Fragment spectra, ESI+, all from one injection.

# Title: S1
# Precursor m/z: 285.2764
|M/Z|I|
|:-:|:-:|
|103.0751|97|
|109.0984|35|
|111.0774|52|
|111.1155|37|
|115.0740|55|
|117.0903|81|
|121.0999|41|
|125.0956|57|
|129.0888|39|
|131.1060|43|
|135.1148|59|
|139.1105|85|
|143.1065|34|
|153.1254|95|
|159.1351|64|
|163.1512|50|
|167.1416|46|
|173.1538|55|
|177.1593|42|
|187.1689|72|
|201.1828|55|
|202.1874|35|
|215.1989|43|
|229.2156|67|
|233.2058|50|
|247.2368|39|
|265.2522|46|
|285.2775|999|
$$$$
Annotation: Ion formula probably C18H37O2+. It comes off at 1.0 min.
Fragment ions: m/z 103.0751 C5H11O2+; m/z 111.1155 C8H15+; m/z 115.0740 C6H11O2+; m/z 117.0903 C6H13O2+; m/z 121.0999 C9H13+; m/z 125.0956 C8H13O+; m/z 129.0888 C7H13O2+; m/z 131.1060 C7H15O2+; m/z 135.1148 C10H15+; m/z 139.1105 C9H15O+; m/z 143.1065 C8H15O2+; m/z 153.1254 C10H17O+; m/z 173.1538 C10H21O2+; m/z 187.1689 C11H23O2+; m/z 201.1828 C12H25O2+; m/z 215.1989 C13H27O2+; m/z 229.2156 C14H29O2+; m/z 285.2775 C18H37O2+ (precursor)

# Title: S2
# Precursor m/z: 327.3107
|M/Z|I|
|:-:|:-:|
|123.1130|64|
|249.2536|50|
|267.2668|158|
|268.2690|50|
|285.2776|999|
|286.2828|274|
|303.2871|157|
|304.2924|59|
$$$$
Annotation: Ion formula probably C20H40NO2+. The selected precursor is its M+1 isotope peak. It comes off at 1.1 min.

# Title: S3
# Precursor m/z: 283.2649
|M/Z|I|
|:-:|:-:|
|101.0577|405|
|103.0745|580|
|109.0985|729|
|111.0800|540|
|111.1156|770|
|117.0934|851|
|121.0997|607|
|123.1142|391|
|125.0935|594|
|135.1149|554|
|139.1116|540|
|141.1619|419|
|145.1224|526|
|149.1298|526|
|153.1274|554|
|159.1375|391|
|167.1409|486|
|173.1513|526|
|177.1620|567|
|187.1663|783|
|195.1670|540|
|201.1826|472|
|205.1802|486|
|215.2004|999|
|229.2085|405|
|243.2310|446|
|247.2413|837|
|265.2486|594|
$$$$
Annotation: Ion formula probably C18H35O2+. It comes off at 1.1 min.
Fragment ions: m/z 101.0577 C5H9O2+; m/z 103.0745 C5H11O2+; m/z 111.0800 C7H11O+; m/z 111.1156 C8H15+; m/z 121.0997 C9H13+; m/z 123.1142 C9H15+; m/z 125.0935 C8H13O+; m/z 135.1149 C10H15+; m/z 139.1116 C9H15O+; m/z 141.1619 C10H21+; m/z 145.1224 C8H17O2+; m/z 149.1298 C11H17+; m/z 153.1274 C10H17O+; m/z 159.1375 C9H19O2+; m/z 167.1409 C11H19O+; m/z 173.1513 C10H21O2+; m/z 187.1663 C11H23O2+; m/z 201.1826 C12H25O2+; m/z 215.2004 C13H27O2+; m/z 243.2310 C15H31O2+; m/z 247.2413 C18H31+; m/z 265.2486 C18H33O+

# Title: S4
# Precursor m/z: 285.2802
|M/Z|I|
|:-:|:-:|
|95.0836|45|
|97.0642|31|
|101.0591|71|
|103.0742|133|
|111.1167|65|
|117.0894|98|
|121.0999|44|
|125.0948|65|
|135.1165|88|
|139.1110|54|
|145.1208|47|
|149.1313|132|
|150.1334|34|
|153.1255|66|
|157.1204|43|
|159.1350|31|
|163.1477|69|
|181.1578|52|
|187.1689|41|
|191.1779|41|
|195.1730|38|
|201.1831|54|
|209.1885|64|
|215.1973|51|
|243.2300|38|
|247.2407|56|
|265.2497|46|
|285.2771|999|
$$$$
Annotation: Ion formula probably C18H37O2+. It comes off at 1.2 min.
Fragment ions: m/z 95.0836 C7H11+; m/z 97.0642 C6H9O+; m/z 101.0591 C5H9O2+; m/z 103.0742 C5H11O2+; m/z 111.1167 C8H15+; m/z 117.0894 C6H13O2+; m/z 121.0999 C9H13+; m/z 125.0948 C8H13O+; m/z 135.1165 C10H15+; m/z 139.1110 C9H15O+; m/z 145.1208 C8H17O2+; m/z 149.1313 C11H17+; m/z 153.1255 C10H17O+; m/z 157.1204 C9H17O2+; m/z 187.1689 C11H23O2+; m/z 201.1831 C12H25O2+; m/z 215.1973 C13H27O2+; m/z 243.2300 C15H31O2+; m/z 285.2771 C18H37O2+ (precursor)

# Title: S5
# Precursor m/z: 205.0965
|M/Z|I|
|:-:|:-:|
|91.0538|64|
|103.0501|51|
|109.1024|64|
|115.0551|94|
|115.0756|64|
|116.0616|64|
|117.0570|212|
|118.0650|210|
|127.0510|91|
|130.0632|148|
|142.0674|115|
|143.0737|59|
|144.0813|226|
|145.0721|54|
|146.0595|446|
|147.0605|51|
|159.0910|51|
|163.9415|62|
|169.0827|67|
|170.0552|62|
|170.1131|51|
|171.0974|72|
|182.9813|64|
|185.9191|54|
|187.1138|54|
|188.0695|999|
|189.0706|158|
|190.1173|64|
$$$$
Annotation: [M+H]+ of C11H12N2O2, probably Tryptophan, NC(Cc1c[nH]c2ccccc12)C(=O)O. Likely class: Indoles and derivatives. It comes off at 1.3 min.
Fragment ions: m/z 91.0538 C7H7+; m/z 103.0501 C3H7N2O2+; m/z 109.1024 C8H13+; m/z 115.0551 C9H7+; m/z 118.0650 C8H8N+; m/z 127.0510 C5H7N2O2+; m/z 130.0632 C9H8N+ indolylmethyl (quinolinium); m/z 144.0813 C10H10N+; m/z 146.0595 C9H8NO+; m/z 159.0910 C10H11N2+ tryptophan immonium; m/z 188.0695 C11H10NO2+
Structure candidates for C11H12N2O2 [M+H]+, most likely first: Tryptophan, NC(Cc1c[nH]c2ccccc12)C(=O)O (81%); something else (19%)

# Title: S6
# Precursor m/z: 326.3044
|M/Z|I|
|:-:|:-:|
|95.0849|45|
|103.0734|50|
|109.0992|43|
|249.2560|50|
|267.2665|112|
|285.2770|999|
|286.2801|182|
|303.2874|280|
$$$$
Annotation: Ion formula probably C20H40NO2+. This scan alone may not settle the call. It comes off at 1.4 min.
Fragment ions: m/z 95.0849 C7H11+; m/z 103.0734 C5H11O2+; m/z 109.0992 C8H13+; m/z 249.2560 C18H33+; m/z 267.2665 C18H35O+; m/z 285.2770 C18H37O2+

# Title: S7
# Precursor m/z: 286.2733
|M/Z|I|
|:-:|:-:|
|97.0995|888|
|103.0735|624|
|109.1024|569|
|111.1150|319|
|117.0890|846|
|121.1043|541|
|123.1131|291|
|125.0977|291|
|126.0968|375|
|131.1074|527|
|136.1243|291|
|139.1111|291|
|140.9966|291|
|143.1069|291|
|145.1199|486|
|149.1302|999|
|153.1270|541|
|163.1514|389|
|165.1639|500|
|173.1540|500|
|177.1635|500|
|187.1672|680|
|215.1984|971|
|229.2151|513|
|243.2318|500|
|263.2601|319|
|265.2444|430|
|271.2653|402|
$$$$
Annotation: Ion formula probably C17H36NO2+. This scan alone may not settle the call. It comes off at 1.4 min.
Fragment ions: m/z 97.0995 C7H13+; m/z 103.0735 C5H11O2+; m/z 109.1024 C8H13+; m/z 111.1150 C8H15+; m/z 117.0890 C6H13O2+; m/z 131.1074 C7H15O2+; m/z 139.1111 C9H15O+; m/z 143.1069 C8H15O2+; m/z 145.1199 C8H17O2+; m/z 149.1302 C11H17+; m/z 153.1270 C10H17O+; m/z 173.1540 C10H21O2+; m/z 187.1672 C11H23O2+; m/z 215.1984 C13H27O2+; m/z 229.2151 C14H29O2+; m/z 243.2318 C15H31O2+

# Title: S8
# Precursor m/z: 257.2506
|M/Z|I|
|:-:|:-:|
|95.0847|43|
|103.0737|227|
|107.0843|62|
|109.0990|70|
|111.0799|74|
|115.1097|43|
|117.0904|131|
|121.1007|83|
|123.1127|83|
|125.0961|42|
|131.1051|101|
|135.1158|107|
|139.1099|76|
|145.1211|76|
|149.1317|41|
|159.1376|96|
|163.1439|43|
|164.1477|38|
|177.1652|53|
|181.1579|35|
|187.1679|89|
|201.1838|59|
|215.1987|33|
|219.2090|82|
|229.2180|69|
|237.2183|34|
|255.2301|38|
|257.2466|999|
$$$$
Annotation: Ion formula probably C16H33O2+. It comes off at 1.6 min.
Fragment ions: m/z 95.0847 C7H11+; m/z 103.0737 C5H11O2+; m/z 107.0843 C8H11+; m/z 109.0990 C8H13+; m/z 111.0799 C7H11O+; m/z 115.1097 C7H15O+; m/z 117.0904 C6H13O2+; m/z 121.1007 C9H13+; m/z 125.0961 C8H13O+; m/z 131.1051 C7H15O2+; m/z 135.1158 C10H15+; m/z 139.1099 C9H15O+; m/z 145.1211 C8H17O2+; m/z 159.1376 C9H19O2+; m/z 187.1679 C11H23O2+; m/z 201.1838 C12H25O2+; m/z 215.1987 C13H27O2+; m/z 257.2466 C16H33O2+ (precursor)
Structure candidates for C16H32O2 [M+H]+, most likely first: Methyl pentadecanoate, CCCCCCCCCCCCCCC(=O)OC (12%); something else (88%)

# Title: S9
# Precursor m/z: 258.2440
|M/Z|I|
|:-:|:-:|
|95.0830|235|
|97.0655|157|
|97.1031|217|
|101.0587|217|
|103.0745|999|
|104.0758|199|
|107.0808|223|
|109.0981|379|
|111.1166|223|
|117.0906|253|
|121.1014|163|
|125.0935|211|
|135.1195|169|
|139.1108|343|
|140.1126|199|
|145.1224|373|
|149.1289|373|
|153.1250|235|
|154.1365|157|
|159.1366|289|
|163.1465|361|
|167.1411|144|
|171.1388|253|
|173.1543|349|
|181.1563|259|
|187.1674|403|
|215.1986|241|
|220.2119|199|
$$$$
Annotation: Ion formula probably C15H32NO2+. It comes off at 1.7 min.
Fragment ions: m/z 97.0655 C6H9O+; m/z 101.0587 C5H9O2+; m/z 103.0745 C5H11O2+; m/z 111.1166 C8H15+; m/z 117.0906 C6H13O2+; m/z 121.1014 C9H13+; m/z 125.0935 C8H13O+; m/z 139.1108 C9H15O+; m/z 145.1224 C8H17O2+; m/z 159.1366 C9H19O2+; m/z 163.1465 C12H19+; m/z 171.1388 C10H19O2+; m/z 173.1543 C10H21O2+; m/z 181.1563 C12H21O+; m/z 187.1674 C11H23O2+; m/z 215.1986 C13H27O2+

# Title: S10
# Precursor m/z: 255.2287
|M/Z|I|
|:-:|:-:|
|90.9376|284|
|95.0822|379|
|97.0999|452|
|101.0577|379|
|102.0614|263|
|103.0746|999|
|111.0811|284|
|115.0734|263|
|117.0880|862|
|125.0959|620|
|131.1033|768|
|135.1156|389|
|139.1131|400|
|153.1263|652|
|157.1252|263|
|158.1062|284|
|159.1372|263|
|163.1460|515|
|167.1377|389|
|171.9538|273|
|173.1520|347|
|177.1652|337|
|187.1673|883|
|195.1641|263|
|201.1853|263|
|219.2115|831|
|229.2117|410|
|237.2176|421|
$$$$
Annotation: Ion formula probably C16H31O2+. This scan alone may not settle the call. It comes off at 1.7 min.
Fragment ions: m/z 97.0999 C7H13+; m/z 101.0577 C5H9O2+; m/z 103.0746 C5H11O2+; m/z 111.0811 C7H11O+; m/z 115.0734 C6H11O2+; m/z 125.0959 C8H13O+; m/z 135.1156 C10H15+; m/z 153.1263 C10H17O+; m/z 159.1372 C9H19O2+; m/z 173.1520 C10H21O2+; m/z 187.1673 C11H23O2+; m/z 201.1853 C12H25O2+; m/z 219.2115 C16H27+; m/z 237.2176 C16H29O+
Structure candidates for C16H30O2 [M+H]+, most likely first: 5-hexadecanolide, CCCCCCCCCCCC1CCCC(=O)O1 (8%); 5-Dodecyldihydro-2(3H)-furanone, CCCCCCCCCCCCC1CCC(=O)O1 (7%); something else (85%)

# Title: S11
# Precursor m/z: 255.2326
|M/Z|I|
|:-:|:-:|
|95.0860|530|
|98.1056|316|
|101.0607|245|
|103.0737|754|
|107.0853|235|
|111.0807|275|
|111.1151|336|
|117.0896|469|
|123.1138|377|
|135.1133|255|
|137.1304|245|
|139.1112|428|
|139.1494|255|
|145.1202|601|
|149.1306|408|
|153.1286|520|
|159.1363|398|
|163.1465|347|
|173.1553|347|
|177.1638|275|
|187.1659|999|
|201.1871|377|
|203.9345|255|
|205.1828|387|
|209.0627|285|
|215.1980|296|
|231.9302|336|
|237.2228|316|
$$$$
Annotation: Ion formula probably C16H31O2+. It comes off at 1.8 min.

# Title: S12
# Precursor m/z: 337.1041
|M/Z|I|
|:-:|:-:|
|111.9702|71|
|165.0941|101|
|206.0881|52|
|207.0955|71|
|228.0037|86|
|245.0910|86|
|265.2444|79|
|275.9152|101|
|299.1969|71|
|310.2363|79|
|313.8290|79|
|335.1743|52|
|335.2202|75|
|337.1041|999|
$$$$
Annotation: Ion formula probably C18H18NaO5+. Another ion of the same compound would help confirm this. It comes off at 1.9 min.

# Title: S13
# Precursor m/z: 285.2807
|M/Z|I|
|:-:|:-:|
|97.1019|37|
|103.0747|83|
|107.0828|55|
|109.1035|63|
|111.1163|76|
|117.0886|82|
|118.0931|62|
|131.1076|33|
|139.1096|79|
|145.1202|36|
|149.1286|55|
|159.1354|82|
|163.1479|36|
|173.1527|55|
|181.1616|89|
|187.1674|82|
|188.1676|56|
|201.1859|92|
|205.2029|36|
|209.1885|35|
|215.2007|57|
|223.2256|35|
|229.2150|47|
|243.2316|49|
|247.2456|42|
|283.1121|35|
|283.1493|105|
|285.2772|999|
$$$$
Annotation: Ion formula probably C18H37O2+. It comes off at 2.2 min.

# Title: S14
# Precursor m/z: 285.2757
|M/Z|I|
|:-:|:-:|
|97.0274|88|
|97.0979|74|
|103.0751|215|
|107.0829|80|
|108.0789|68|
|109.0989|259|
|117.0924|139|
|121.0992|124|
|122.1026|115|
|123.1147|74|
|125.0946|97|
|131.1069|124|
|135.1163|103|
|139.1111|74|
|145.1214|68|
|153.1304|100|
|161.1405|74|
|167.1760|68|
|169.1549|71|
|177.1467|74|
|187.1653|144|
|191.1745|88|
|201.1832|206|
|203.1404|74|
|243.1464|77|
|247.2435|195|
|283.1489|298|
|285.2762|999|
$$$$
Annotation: Ion formula probably C18H37O2+. This scan alone may not settle the call. It comes off at 2.3 min.

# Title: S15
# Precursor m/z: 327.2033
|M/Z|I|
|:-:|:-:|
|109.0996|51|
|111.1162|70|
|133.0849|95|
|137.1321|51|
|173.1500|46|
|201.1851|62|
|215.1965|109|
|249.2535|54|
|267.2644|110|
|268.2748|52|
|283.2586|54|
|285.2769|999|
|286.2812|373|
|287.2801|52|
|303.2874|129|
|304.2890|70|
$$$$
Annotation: Ion formula probably C14H31O8+. This scan alone may not settle the call. Some main peaks are unassigned, so the spectrum may be mixed. It comes off at 2.3 min.

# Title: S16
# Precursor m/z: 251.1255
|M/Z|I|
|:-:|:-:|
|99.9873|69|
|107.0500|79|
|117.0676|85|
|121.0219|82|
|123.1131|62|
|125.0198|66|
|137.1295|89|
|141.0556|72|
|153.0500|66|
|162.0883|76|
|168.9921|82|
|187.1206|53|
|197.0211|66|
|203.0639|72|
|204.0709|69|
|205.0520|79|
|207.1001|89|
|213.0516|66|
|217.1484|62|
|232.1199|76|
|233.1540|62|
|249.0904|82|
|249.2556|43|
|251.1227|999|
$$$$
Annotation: Ion formula probably C12H20NaO4+. This scan alone may not settle the call. It comes off at 2.4 min.

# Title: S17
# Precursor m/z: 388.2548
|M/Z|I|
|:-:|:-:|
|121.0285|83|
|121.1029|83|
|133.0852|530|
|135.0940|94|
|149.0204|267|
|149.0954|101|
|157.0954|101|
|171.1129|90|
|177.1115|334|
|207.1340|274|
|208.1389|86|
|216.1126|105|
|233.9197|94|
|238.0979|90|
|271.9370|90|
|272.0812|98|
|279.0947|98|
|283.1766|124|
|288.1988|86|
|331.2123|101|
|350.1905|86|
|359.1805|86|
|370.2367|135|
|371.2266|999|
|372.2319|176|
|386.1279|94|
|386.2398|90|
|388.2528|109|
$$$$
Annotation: [M+NH4]+ of C16H34O9, probably Octaethylene glycol, OCCOCCOCCOCCOCCOCCOCCOCCO. Likely class: Organooxygen compounds. This scan alone may not settle the call. It comes off at 2.5 min.
Fragment ions: m/z 121.0285 C7H5O2+; m/z 133.0852 C6H13O3+; m/z 149.0954 C10H13O+; m/z 177.1115 C8H17O4+; m/z 371.2266 C16H35O9+; m/z 388.2528 C16H38NO9+ (precursor)
Structure candidates for C16H34O9 [M+NH4]+, most likely first: Octaethylene glycol, OCCOCCOCCOCCOCCOCCOCCOCCO (74%); something else (26%)

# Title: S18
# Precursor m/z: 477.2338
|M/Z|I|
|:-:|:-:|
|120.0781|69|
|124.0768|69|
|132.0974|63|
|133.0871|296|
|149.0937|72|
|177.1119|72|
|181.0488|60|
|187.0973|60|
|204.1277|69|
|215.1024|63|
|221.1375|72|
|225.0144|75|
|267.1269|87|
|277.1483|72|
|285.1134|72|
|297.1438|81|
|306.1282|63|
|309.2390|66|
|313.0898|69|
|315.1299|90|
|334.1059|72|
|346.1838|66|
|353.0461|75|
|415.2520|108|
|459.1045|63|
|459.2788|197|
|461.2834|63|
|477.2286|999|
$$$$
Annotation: Ion formula probably C20H38NaO11+. Another ion of the same compound would help confirm this. It comes off at 2.5 min.

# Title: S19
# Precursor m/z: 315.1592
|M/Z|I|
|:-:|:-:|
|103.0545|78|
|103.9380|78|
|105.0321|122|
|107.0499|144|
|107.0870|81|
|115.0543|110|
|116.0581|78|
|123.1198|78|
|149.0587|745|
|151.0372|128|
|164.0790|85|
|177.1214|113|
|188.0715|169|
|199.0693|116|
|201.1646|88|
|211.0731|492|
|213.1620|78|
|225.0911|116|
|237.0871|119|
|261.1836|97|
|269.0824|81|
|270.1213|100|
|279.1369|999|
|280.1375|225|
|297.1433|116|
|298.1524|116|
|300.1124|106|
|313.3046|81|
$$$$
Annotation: Ion formula probably C19H23O4+. It comes off at 2.7 min.
Fragment ions: m/z 103.0545 C8H7+; m/z 105.0321 C7H5O+; m/z 107.0499 C7H7O+; m/z 115.0543 C9H7+; m/z 149.0587 C9H9O2+; m/z 151.0372 C8H7O3+; m/z 201.1646 C15H21+; m/z 211.0731 C14H11O2+; m/z 213.1620 C16H21+; m/z 225.0911 C15H13O2+; m/z 237.0871 C16H13O2+; m/z 279.1369 C19H19O2+; m/z 297.1433 C19H21O3+

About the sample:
Source: Homo sapiens
Instrument: maXis
Study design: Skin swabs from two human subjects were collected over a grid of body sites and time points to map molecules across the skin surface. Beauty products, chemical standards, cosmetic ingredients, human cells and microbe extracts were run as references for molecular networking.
Sample metadata: material: skin swab
Dataset: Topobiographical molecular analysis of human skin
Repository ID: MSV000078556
